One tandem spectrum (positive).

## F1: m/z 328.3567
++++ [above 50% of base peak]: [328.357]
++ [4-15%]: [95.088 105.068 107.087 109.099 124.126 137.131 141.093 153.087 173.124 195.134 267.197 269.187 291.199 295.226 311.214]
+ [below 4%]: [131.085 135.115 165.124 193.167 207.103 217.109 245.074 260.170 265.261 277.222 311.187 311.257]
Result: Unknown. RT 339 s.

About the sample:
Listed for the study as a whole: Homo sapiens, environmental samples
Mass spectrometer: maXis
Preparation in this study: Swab samples extracted and analysed by LC-MS/MS on a maXis QTOF instrument; samples run in 96-well plates.
Study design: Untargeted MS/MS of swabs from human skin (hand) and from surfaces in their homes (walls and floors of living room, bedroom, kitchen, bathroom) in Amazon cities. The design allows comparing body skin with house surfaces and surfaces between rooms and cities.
Material: house wall surface
Data set: Amazon skin and environmental samples
